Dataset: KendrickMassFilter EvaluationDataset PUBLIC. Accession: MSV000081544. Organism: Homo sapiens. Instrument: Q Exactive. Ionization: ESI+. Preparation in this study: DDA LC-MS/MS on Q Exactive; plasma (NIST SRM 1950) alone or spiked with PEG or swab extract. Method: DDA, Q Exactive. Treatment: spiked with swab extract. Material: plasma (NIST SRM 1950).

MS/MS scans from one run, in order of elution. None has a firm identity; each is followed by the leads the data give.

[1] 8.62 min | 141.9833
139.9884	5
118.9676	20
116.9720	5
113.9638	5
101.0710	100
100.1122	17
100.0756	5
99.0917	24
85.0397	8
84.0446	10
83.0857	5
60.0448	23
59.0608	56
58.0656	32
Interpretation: No formula scored well. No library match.

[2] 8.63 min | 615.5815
615.5803	100	precursor
362.9414	5
233.7545	5
87.0443	11	C4H7O2+
Interpretation: [M+Na]+ of C38H76N2O2; a weak lead is CCCCCCCCCCCCCCCCCC(=O)NCCNC(=O)CCCCCCCCCCCCCCCCC or something close to it. This ion alone may not settle the call.

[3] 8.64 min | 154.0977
154.0971	100	precursor
136.0870	9	C7H10N3+ loss of H2O
126.0664	87	C5H8N3O+ loss of C2H4
125.0825	8
113.1068	14
112.0868	36	C5H10N3+ loss of C2H2O
111.0792	16
111.0667	8
109.8871	8
109.0759	17	C6H9N2+ loss of CH3NO
95.9643	7
95.0603	13	C5H7N2+ loss of C2H5NO
70.0656	8	C4H8N+ loss of C3H4N2O
59.0608	7	C2H7N2+ loss of C5H5NO
Interpretation: Ion C7H12N3O+, likely [M+H]+ of C7H11N3O; structure open.
Candidates for C7H11N3O [M+H]+, with the chance of each: 0.22 N-Acetylhistamine, CC(=O)NCCc1c[nH]cn1; 0.78 something else

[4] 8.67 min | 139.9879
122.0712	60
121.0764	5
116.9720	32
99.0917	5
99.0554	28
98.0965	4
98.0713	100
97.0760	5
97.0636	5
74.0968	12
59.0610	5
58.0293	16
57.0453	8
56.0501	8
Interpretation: No formula scored well. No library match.

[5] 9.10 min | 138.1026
138.1025	100	precursor
124.0504	10
121.0762	5	C7H9N2+ loss of NH3
111.0553	56
97.0762	44	C5H9N2+ loss of C2H3N
97.0634	35
97.0400	9
96.0808	6	C6H10N+ loss of CH2N2
96.0557	25	C4H6N3+ loss of C3H6
95.0606	15	C5H7N2+ loss of C2H5N
69.0451	16	C3H5N2+ loss of C4H7N
56.0499	31	C3H6N+ loss of C4H6N2
55.0422	11
54.0344	11	C3H4N+ loss of C4H8N2
Interpretation: Ion formula C7H12N3+; adduct and structure open.

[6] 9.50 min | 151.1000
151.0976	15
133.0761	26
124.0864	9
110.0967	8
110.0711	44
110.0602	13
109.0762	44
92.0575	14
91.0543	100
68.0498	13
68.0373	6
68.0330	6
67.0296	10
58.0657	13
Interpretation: Small ions: 110.0967 C7H12N+, 110.0602 C6H8NO+, 109.0762 C6H9N2+, 91.0543 C7H7+, 68.0498 C4H6N+, 67.0296 C3H3N2+, 58.0657 C3H8N+. No formula scored well. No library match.

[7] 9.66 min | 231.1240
231.1239	100	precursor
195.1832	5
150.0666	24	C7H8N3O+ loss of C5H7N
149.0714	21	C8H9N2O+ loss of C4H6N2
148.0866	20	C8H10N3+ loss of C4H5NO
147.1092	5
107.0604	5	C6H7N2+
104.0084	19
88.0706	5
87.9773	7
83.0605	10	C4H7N2+
82.0654	6	C5H8N+
Interpretation: Tentative composition C12H15N4O+.

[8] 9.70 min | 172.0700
172.0731	3	precursor
130.0612	100	C4H8N3O2+ loss of C2H2O
89.0710	14	C3H9N2O+ loss of C3HNO2
72.0448	4	C3H6NO+
Interpretation: Ion C6H10N3O3+, likely [M+H]+ of C6H9N3O3; structure open.
